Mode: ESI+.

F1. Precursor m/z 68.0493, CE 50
41.038, 5 C3H5+ (HCN lost) / 42.966, 1 / 68.049, 100 precursor
Annotation: The ion is C4H6N+. A better scan would help confirm this. (p = 0.94). tR 6.8 min.

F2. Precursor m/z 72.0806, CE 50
55.054, 100 C4H7+ (NH3 lost) / 57.057, 16 / 72.081, 85 precursor
Annotation: The ion is C4H10N+. (p = 1.00). tR 6.8 min.

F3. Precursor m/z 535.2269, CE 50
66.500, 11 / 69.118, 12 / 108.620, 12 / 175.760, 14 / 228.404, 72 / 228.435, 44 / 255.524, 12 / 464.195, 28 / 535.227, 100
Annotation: The ion is C22H36KN6O7+. Another ion of the same compound would help confirm this. Some main peaks are unassigned, so the spectrum may be mixed. tR 6.8 min.

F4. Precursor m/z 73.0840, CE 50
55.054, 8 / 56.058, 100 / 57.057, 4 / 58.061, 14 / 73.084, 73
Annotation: The ion is C4H10N+. What was isolated is the M+1 isotope of that ion. tR 6.9 min.

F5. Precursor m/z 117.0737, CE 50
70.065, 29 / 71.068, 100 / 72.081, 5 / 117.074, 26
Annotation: The ion is C5H10NO2+. What was isolated is the M+1 isotope of that ion. tR 6.7 min.

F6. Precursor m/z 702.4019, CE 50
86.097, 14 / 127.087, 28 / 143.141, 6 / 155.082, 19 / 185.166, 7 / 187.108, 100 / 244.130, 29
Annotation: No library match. Candidate ion formulas, none certain: C40H53FN5O5+ 0.22. Fragments with one fitting formula: 155.082 C7H11N2O2+, 127.087 C6H11N2O+, 86.097 C5H12N+. tR 6.9 min.

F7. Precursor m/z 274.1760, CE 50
55.054, 9 C4H7+ / 72.081, 100 C4H10N+ / 171.149, 9 C9H19N2O+ / 175.107, 3
Annotation: [M+H]+ of C12H23N3O4; a weak lead is Val-Val-Gly, CC(C)C(N)C(=O)NC(C(=O)NCC(=O)O)C(C)C or something close to it. (p = 0.60). tR 6.8 min.
Ranked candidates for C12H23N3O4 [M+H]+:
Val-Val-Gly, CC(C)C(N)C(=O)NC(C(=O)NCC(=O)O)C(C)C (0.60)
something else (0.40)

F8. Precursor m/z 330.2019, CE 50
70.065, 81 C4H8N+ / 72.081, 19 C4H10N+ / 74.060, 20 C3H8NO+ / 86.096, 100 C5H12N+ / 99.092, 23 C5H11N2+ / 116.070, 76 C5H10NO2+ / 127.087, 45 C6H11N2O+ / 142.123, 15 C8H16NO+ / 197.092, 26 C9H13N2O3+ / 217.118, 11 C9H17N2O4+
Annotation: [M+H]+ of C15H27N3O5; a weak lead is Ile-Thr-Pro, CCC(C)C(N)C(=O)NC(C(=O)N1CCCC1C(=O)O)C(C)O or something close to it. (p = 0.52). tR 6.8 min.
Ranked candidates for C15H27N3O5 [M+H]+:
Ile-Thr-Pro, CCC(C)C(N)C(=O)NC(C(=O)N1CCCC1C(=O)O)C(C)O (0.15)
Leu-Thr-Pro, CC(C)CC(N)C(=O)NC(C(=O)N1CCCC1C(=O)O)C(C)O (0.05)
something else (0.80)

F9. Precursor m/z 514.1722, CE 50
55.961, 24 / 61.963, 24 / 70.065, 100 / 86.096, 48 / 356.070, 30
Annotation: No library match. No formula scored well. Fragments with one fitting formula: 86.096 C5H12N+, 70.065 C4H8N+. Often a marker: 86.096 (leucine or isoleucine immonium), 70.065 (proline immonium); isomers are possible. tR 6.8 min.

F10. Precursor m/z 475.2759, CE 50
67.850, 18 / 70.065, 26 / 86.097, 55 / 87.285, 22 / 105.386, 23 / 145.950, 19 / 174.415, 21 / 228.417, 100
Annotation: Tentative composition C21H39N4O8+. A better scan would help confirm this. Some main peaks are unassigned, so the spectrum may be mixed. tR 6.9 min.

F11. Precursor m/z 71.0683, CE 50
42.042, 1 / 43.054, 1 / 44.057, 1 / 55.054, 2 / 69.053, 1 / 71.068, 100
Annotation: The ion is C4H8N+. What was isolated is the M+1 isotope of that ion. tR 6.8 min.

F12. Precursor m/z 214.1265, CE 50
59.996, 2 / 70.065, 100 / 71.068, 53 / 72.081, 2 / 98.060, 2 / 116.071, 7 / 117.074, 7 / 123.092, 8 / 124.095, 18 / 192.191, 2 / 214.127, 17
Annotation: [M+H]+ of C10H16N2O3; a weak lead is Pro-Pro, O=C(O)C1CCCN1C(=O)C1CCCN1 or something close to it. Class: Carboxylic acids and derivatives. What was isolated is the M+1 isotope of that ion. (p = 0.53). tR 6.8 min.

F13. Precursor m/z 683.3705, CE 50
72.081, 18 C4H10N+ / 103.885, 18 / 127.087, 100 C6H11N2O+ / 155.082, 53 C7H11N2O2+ / 159.112, 23 C7H15N2O2+ / 169.134, 49 C9H17N2O+ / 187.108, 58 C8H15N2O3+ / 226.153, 14 / 244.130, 37 / 254.152, 19 C15H21NNaO+ / 386.463, 15 / 452.346, 16
Annotation: Tentative composition C28H52N8NaO10+. Another ion of the same compound would help confirm this. (p = 0.65). tR 6.8 min.

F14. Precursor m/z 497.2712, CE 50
70.065, 100 C4H8N+ / 72.081, 7 C4H10N+ / 127.086, 51 C6H11N2O+ / 155.081, 31 C7H11N2O2+ / 169.133, 5 C9H17N2O+ / 187.108, 17 C8H15N2O3+ / 236.140, 4 C12H18N3O2+ / 244.129, 8 C10H18N3O4+
Annotation: [M+H]+ of C22H36N6O7; a weak lead is CC(NC(=O)C1CCCN1C(=O)CNC(=O)C(NC(=O)C1CCCN1C(=O)CN)C(C)C)C(=O)O or something close to it. (p = 0.55). tR 6.8 min.
Ranked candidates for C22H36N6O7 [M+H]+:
CC(NC(=O)C1CCCN1C(=O)CNC(=O)C(NC(=O)C1CCCN1C(=O)CN)C(C)C)C(=O)O (0.55)
something else (0.45)

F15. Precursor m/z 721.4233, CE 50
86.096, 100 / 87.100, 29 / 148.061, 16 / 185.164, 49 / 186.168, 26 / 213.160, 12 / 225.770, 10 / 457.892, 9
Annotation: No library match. No formula scored well. Fragments with one fitting formula: 148.061 C5H10NO4+, 86.096 C5H12N+. Often a marker: 86.096 (leucine or isoleucine immonium); isomers are possible. tR 6.9 min.

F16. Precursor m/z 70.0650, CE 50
41.039, 1 C3H5+ (CH3N lost) / 43.054, 1 C3H7+ (HCN lost) / 68.049, 1 / 70.065, 100 precursor
Annotation: The ion is C4H8N+. (p = 0.99). tR 6.8 min.

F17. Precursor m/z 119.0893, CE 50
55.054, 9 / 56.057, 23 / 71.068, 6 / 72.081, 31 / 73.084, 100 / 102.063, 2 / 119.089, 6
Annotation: Tentative composition C5H12NO2+. What was isolated is the M+1 isotope of that ion. tR 6.7 min.

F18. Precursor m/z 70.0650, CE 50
41.038, 1 C3H5+ (CH3N lost) / 43.054, 1 C3H7+ (HCN lost) / 68.049, 1 / 70.065, 100 precursor
Annotation: The ion is C4H8N+. (p = 0.99). tR 6.9 min.

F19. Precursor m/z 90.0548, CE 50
44.049, 100 C2H6N+ (CH2O2 lost) / 72.081, 7 / 90.054, 7 precursor
Annotation: [M+H]+ of C3H7NO2; best candidate, uncertain: Alanine, CC(N)C(=O)O. (p = 0.51). tR 6.8 min.
Ranked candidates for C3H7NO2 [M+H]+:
Alanine, CC(N)C(=O)O (0.51)
Sarcosine, CNCC(=O)O (0.13)
something else (0.36)

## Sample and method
Sample origin: Escherichia coli
Acquired on: Thermo Orbitrap Exploris 240
Material: culture supernatant
Time: 4 h
Dose: 4x MIC
Strain: clinical isolate
Dataset: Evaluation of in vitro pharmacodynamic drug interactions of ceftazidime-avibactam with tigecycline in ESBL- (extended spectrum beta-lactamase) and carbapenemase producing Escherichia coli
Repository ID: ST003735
